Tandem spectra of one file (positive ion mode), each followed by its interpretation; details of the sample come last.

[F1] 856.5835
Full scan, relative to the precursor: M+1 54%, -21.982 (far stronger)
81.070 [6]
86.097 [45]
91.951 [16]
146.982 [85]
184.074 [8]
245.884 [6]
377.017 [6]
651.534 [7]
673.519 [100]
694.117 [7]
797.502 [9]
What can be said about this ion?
Likely the lipid PC 40:6 (C48H84NO8P, [M+Na]+). Confidence 0.79. Retention 566 s. Energy setting: 27.5.
Assigned peaks: 81.070 C6H9+ | 86.097 C5H12N+ | 146.982 C2H5NaO4P+

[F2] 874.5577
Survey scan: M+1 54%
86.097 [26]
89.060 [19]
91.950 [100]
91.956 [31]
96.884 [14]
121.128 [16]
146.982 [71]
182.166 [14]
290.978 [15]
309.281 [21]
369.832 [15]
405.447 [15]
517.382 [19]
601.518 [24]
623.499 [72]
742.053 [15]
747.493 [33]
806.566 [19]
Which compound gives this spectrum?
By mass alone: 89.060 C4H9O2+, 86.097 C5H12N+. Commonly read as 89.060 (polyethylene glycol unit), 86.097 (leucine or isoleucine immonium), though other structures fit. Formula: undetermined. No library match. Retention 570 s. Energy setting: 27.5.

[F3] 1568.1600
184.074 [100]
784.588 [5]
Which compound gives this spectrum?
Likely the lipid PC 36:3 (C44H82NO8P, [2M+H]+). Another ion of the same compound would help confirm this. Confidence 0.80. Retention 580 s. Energy setting: 27.5.
Assigned peaks: 184.074 C5H15NO4P+

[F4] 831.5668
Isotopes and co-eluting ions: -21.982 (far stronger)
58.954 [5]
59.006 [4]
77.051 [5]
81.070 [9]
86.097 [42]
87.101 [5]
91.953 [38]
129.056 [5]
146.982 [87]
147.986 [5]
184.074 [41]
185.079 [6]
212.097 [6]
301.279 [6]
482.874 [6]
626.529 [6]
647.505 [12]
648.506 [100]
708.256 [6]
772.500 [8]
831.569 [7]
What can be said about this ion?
Tentatively the lipid PC 38:5 (C46H82NO8P, [M+Na]+). What was isolated is the M+1 isotope of that ion. Confidence 0.65. Retention 566 s. Energy setting: 27.5.

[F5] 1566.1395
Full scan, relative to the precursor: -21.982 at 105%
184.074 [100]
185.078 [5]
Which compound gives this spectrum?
Best ion formula, uncertain: C86H164N2NaO16P2+. Retention 580 s. Energy setting: 27.5.

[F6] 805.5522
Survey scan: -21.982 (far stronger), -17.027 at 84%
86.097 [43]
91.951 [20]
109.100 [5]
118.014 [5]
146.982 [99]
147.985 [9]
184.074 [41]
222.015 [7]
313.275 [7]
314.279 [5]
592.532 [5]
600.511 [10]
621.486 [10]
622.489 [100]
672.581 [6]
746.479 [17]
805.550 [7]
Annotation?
Tentatively the lipid PC 36:4 (C44H80NO8P, [M+Na]+). What was isolated is the M+1 isotope of that ion. Confidence 0.69. Retention 566 s. Energy setting: 27.5.

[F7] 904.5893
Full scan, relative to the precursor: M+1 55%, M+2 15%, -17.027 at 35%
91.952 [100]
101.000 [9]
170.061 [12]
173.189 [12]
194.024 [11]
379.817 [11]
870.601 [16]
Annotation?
Best ion formula, uncertain: C47H87NO13P+. Much of the strong signal is not assigned to this ion. Retention 576 s. Energy setting: 27.5.

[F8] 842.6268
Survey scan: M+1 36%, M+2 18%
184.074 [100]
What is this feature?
Best ion formula, uncertain: C47H89NO9P+. Retention 572 s. Energy setting: 27.5.
Assigned peaks: 184.074 C5H15NO4P+

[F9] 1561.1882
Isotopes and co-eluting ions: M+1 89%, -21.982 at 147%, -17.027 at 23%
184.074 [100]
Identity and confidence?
Best ion formula, uncertain: C86H168N3O16P2+. Retention 576 s. Energy setting: 27.5.
Assigned peaks: 184.074 C5H15NO4P+

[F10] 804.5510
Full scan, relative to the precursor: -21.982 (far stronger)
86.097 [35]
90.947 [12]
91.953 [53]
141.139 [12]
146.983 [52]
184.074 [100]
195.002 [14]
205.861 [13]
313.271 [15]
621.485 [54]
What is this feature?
Best ion formula, uncertain: C44H80NNaO8P+. Confidence 0.62. Retention 573 s. Energy setting: 27.5.
Assigned peaks: 86.097 C5H12N+ | 146.983 C2H5NaO4P+

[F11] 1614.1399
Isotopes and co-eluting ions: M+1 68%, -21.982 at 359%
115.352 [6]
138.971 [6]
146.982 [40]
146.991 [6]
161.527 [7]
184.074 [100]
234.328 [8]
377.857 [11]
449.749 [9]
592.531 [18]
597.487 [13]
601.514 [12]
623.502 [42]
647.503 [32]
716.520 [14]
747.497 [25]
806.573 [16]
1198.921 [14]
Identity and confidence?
Best ion formula, uncertain: C90H164N2NaO16P2+. Another ion of the same compound would help confirm this. Much of the strong signal is not assigned to this ion. Retention 569 s. Energy setting: 27.5.

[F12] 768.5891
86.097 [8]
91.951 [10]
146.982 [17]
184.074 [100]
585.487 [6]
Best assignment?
Composition C44H83NO7P+; not identified further. A better scan would help confirm this. Confidence 0.94. The spectrum may be mixed. Retention 573 s. Energy setting: 27.5.
Assigned peaks: 86.097 C5H12N+ | 184.074 C5H15NO4P+ | 585.487 C38H65O4+

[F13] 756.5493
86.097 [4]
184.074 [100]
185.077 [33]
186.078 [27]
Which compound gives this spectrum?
Likely formula C42H78NO8P ([M+H]+, ion C42H79NO8P+). Likely class: Glycerophospholipids. A better scan would help confirm this. Confidence 0.89. The spectrum may be mixed. Retention 570 s. Energy setting: 27.5.
Assigned peaks: 86.097 C5H12N+ | 184.074 C5H15NO4P+

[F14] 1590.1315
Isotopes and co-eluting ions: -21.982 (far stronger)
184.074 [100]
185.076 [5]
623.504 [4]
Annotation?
Tentatively the lipid PC O-36:4;O (C44H82NO8P, [2M+Na]+). Another ion of the same compound would help confirm this. Confidence 0.51. Retention 572 s. Energy setting: 27.5.

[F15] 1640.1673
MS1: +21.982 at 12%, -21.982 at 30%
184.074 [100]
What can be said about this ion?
Best ion formula, uncertain: C94H165N2O16P2+. Retention 576 s. Energy setting: 27.5.
Assigned peaks: 184.074 C5H15NO4P+

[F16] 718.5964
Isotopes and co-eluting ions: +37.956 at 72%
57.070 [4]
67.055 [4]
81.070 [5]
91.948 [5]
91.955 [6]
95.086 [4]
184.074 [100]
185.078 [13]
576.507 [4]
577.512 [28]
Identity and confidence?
Best ion formula, uncertain: C40H82N2O6P+. What was isolated is the M+1 isotope of that ion. Confidence 0.50. Retention 569 s. Energy setting: 27.5.

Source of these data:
Sample origin: Mus musculus
Mass spectrometer: Thermo Q Exactive Orbitrap
Sample metadata: medium: control diet; treatment: vehicle; material: blood plasma; sample source: Plasma; diet: ctrl; chromatography: Reversed phase; Thermo Acclaim C30 (150 x 2.1mm,3um)
Study: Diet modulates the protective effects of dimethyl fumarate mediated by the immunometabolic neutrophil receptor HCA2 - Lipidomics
